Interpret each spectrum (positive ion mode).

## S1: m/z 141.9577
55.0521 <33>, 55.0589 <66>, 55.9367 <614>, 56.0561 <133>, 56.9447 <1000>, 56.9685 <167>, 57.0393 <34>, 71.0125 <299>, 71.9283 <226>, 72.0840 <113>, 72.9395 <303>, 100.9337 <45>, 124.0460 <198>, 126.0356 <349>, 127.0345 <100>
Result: Likely inorganic or metal-containing ion. This scan alone may not settle the call. Eluted at 7.0 min.

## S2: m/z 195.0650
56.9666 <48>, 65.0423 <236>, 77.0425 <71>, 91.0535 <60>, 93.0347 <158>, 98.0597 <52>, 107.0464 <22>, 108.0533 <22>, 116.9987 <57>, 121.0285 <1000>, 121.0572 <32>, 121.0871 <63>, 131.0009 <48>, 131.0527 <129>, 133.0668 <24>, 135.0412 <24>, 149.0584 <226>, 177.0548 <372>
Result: C10H11O4+; most likely C10H10O4 as [M+H]+. No structure assigned. Eluted at 7.1 min.
Annotated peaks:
- 91.0535 = C7H7+
- 93.0347 = C6H5O+
- 121.0285 = C7H5O2+ (C3H6O2 lost)
- 177.0548 = C10H9O3+ (H2O lost)

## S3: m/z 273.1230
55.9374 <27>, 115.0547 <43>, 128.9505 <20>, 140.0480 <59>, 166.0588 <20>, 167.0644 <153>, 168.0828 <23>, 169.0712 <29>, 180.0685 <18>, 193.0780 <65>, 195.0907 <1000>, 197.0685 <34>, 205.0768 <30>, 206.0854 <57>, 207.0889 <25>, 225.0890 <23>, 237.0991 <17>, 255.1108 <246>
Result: Tentative composition C15H17N2O3+. This spectrum alone may not be enough to confirm it. Eluted at 7.0 min.
Annotated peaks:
- 115.0547 = C9H7+
- 195.0907 = C10H13NO3+•

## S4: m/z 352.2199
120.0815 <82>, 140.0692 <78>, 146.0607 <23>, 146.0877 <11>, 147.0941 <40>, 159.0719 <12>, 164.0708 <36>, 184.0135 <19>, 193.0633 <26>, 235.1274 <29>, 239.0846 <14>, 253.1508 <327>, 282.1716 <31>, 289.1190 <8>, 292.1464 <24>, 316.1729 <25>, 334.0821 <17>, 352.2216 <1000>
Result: Composition C16H31N3NaO4+; not identified further. This ion alone may not settle the call. Eluted at 7.0 min.

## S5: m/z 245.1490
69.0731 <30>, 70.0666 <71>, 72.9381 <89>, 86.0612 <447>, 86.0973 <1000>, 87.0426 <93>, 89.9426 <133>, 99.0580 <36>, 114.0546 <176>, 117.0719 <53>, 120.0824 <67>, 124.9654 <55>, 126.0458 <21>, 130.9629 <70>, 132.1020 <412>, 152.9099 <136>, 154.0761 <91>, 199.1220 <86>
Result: C11H21N2O4+; most likely C11H20N2O4 as [M+H]+. No structure assigned. Eluted at 7.0 min.
Ranked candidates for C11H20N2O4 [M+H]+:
- hydroxyprolyl-l-leucine, CC(C)CC(NC(=O)C1CC(O)CN1)C(=O)O: 0.17
- Hydroxyprolyl-Isoleucine, CCC(C)C(NC(=O)C1CC(O)CN1)C(=O)O: 0.12
- 2-(2-acetamidopropanoylamino)hexanoic acid, CCCCC(NC(=O)C(C)NC(C)=O)C(=O)O: 0.10
- something else: 0.61
Annotated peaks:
- 86.0612 = C4H8NO+
- 86.0973 = C5H12N+
- 114.0546 = C5H8NO2+
- 132.1020 = C6H14NO2+

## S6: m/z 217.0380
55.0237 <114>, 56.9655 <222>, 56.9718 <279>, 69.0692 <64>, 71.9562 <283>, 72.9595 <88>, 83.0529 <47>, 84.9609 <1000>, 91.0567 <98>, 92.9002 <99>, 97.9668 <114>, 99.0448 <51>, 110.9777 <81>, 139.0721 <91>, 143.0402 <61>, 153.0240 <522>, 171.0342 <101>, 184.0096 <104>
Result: Precursor loses CH2O2 to 171.0342. By mass alone: 99.0448 C5H7O2+, 69.0692 C5H9+. Eluted at 6.9 min.

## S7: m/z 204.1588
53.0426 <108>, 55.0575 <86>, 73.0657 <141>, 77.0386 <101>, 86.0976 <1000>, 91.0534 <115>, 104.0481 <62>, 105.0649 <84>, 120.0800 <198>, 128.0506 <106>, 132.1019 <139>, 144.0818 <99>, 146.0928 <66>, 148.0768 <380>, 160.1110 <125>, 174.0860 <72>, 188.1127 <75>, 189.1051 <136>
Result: C10H22NO3+; most likely C10H21NO3 as [M+H]+. No structure assigned. Eluted at 7.0 min.
Ranked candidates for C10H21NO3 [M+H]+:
- CC(C)CC(NC(C)(C)CO)C(=O)O (in silico): 0.15
- 4-hydroxybutyl 2-amino-4-methylpentanoate, CC(C)CC(N)C(=O)OCCCCO: 0.04
- something else: 0.81
Annotated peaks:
- 73.0657 = C4H9O+
- 77.0386 = C6H5+
- 86.0976 = C5H12N+
- 91.0534 = C7H7+
- 120.0800 = C8H10N+ (C2H12O3 lost)
- 132.1019 = C6H14NO2+ (C4H8O lost)

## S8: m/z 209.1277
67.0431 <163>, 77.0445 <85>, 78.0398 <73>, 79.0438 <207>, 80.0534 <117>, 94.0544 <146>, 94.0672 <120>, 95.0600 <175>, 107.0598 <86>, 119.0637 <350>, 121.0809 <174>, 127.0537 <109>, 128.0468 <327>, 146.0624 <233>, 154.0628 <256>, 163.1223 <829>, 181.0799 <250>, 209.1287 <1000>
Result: Tentative composition C11H17N2O2+. This spectrum alone may not be enough to confirm it. Eluted at 7.0 min.

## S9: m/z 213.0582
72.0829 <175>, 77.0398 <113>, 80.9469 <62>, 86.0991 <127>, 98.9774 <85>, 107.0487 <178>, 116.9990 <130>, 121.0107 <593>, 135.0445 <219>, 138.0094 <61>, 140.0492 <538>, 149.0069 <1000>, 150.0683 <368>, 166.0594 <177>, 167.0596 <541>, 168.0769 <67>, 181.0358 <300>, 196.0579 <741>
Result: C10H13O3S+; most likely C10H12O3S as [M+H]+. No structure assigned. Eluted at 7.0 min.

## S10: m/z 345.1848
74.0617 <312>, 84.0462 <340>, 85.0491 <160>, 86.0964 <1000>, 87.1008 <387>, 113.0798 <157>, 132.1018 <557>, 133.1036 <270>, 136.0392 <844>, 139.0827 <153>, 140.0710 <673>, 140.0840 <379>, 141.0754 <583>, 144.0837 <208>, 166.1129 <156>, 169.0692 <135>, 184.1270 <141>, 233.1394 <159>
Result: Composition C15H26N3O6+; not identified further. The selected precursor is its M+1 isotope peak. Eluted at 7.0 min.

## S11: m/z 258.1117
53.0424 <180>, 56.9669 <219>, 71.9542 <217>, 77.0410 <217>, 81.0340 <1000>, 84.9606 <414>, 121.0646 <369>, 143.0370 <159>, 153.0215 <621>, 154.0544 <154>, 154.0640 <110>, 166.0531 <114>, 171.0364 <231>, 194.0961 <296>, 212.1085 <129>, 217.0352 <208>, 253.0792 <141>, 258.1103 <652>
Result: Precursor loses CH2O2 + H2O to 194.0961. Eluted at 7.0 min.

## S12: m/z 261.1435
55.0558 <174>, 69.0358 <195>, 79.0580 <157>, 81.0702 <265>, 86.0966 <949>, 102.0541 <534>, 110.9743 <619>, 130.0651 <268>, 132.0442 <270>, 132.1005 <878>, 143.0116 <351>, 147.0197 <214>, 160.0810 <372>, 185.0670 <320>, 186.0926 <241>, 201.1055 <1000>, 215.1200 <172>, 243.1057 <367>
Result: Precursor loses C5H7NO3 to 132.1005. By mass alone: 130.0651 C9H8N+, 102.0541 C4H8NO2+, 86.0966 C5H12N+, 81.0702 C6H9+. Commonly read as 130.0651 (indole methylene), 86.0966 (leucine or isoleucine immonium), though other structures fit. Eluted at 7.0 min.

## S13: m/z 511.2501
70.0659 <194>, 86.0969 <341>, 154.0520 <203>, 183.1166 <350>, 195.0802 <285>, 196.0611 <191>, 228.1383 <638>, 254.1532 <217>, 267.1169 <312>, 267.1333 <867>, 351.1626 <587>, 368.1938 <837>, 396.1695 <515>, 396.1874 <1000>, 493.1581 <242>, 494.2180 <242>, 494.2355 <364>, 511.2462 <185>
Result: By mass alone: 86.0969 C5H12N+, 70.0659 C4H8N+. Commonly read as 86.0969 (leucine or isoleucine immonium), 70.0659 (proline immonium), though other structures fit. Eluted at 7.0 min.

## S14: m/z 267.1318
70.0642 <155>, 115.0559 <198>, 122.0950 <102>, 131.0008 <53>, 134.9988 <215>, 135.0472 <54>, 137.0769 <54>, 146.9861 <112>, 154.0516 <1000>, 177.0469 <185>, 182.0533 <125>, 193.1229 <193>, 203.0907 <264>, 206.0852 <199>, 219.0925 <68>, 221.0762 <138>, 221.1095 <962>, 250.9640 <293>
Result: Tentative composition C11H20N2NaO4+. This ion alone may not settle the call. Eluted at 7.0 min.

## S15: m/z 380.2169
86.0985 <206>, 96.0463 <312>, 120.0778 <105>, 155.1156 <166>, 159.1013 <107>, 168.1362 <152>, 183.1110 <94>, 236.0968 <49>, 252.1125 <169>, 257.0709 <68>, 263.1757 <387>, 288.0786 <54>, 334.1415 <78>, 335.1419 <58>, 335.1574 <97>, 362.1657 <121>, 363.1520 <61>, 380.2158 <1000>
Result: Tentative composition C19H30N3O5+. This scan alone may not settle the call. Eluted at 7.0 min.

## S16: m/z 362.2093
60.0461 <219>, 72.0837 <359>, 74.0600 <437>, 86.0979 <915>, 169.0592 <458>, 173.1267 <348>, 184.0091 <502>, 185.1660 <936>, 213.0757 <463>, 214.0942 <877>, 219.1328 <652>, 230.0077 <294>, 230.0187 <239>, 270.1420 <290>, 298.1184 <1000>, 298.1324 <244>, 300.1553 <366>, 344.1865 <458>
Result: Tentative composition C16H32N3O4S+. This scan alone may not settle the call. Eluted at 6.9 min.

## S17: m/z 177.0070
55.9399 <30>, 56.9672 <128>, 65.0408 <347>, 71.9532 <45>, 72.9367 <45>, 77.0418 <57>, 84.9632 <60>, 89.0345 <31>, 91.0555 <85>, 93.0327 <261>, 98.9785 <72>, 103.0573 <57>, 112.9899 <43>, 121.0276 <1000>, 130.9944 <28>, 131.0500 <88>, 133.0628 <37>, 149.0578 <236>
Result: Likely inorganic or metal-containing ion. This scan alone may not settle the call. Eluted at 7.1 min.

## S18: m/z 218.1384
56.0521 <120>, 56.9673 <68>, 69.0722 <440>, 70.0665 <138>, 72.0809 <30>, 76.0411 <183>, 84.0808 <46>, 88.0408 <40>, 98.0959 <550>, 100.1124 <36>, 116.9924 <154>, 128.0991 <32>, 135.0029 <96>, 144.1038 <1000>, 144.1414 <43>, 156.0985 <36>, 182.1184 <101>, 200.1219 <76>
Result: Composition C10H20NO4+; not identified further. This scan alone may not settle the call. Some main peaks are unassigned, so the spectrum may be mixed. Eluted at 7.0 min.

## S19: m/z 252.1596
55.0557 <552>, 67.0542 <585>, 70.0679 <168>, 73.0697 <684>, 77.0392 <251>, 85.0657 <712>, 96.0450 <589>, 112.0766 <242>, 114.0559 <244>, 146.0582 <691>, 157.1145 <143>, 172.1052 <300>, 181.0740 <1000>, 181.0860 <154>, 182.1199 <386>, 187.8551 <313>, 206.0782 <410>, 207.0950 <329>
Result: By mass alone: 114.0559 C5H8NO2+, 112.0766 C6H10NO+, 85.0657 C5H9O+, 77.0392 C6H5+, 67.0542 C5H7+. Eluted at 7.0 min.

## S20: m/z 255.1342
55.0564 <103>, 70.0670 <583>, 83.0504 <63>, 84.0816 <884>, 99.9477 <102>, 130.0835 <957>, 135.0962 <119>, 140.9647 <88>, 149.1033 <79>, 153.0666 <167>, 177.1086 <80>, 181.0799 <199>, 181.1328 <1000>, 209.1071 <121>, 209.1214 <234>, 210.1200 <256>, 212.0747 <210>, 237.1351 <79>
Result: By mass alone: 84.0816 C5H10N+, 83.0504 C5H7O+. Commonly read as 84.0816 (lysine or pipecolate immonium), though other structures fit. Eluted at 6.9 min.

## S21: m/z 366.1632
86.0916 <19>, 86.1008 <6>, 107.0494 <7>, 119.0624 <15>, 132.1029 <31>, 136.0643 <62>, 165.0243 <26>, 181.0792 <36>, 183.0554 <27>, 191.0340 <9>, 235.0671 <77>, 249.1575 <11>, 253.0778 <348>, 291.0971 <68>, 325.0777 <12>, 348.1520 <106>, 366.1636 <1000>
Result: Composition C15H25N3NaO6+; not identified further. This ion alone may not settle the call. Eluted at 7.1 min.

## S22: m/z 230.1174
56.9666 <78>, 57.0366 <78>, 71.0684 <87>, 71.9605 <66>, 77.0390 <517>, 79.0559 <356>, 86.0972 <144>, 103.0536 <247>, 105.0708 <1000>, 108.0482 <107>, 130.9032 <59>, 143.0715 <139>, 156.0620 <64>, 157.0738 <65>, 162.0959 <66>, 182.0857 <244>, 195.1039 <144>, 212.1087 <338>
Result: Precursor loses H2O to 212.1087. By mass alone: 105.0708 C8H9+, 86.0972 C5H12N+, 77.0390 C6H5+. Eluted at 7.0 min.

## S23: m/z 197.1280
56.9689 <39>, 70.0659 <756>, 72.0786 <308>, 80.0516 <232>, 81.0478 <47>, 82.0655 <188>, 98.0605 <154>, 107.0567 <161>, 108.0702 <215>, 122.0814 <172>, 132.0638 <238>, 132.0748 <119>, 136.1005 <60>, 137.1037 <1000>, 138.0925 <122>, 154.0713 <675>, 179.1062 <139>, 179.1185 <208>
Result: Precursor loses H2O to 179.1185. By mass alone: 138.0925 C8H12NO+, 122.0814 C4H12NO3+, 82.0655 C5H8N+, 70.0659 C4H8N+. Commonly read as 70.0659 (proline immonium), though other structures fit. Eluted at 7.0 min.

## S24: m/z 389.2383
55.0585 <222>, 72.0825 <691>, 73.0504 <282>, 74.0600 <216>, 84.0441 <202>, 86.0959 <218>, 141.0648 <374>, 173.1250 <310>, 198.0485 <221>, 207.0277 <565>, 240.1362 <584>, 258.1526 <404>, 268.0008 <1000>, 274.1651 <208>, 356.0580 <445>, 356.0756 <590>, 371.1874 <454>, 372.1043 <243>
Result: By mass alone: 86.0959 C5H12N+, 84.0441 C4H6NO+, 74.0600 C3H8NO+. Commonly read as 86.0959 (leucine or isoleucine immonium), 84.0441 (glutamate or glutamine fragment), though other structures fit. Eluted at 6.9 min.

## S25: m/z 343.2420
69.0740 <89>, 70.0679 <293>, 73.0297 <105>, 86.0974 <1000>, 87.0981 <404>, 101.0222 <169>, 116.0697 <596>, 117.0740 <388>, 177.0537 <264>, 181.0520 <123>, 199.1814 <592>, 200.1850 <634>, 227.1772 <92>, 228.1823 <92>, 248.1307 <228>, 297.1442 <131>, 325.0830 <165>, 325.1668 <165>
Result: Tentative composition C17H32N3O4+. The selected precursor is its M+1 isotope peak. Eluted at 7.1 min.

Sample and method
Source given for the study: vinegar
Mass spectrometer: Agilent 5977B,  TripleTOF5600
Material: commercial vinegar
Dataset: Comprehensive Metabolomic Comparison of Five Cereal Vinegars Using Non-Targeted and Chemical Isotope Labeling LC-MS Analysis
Tags: GC-MS, LC-MS
MassIVE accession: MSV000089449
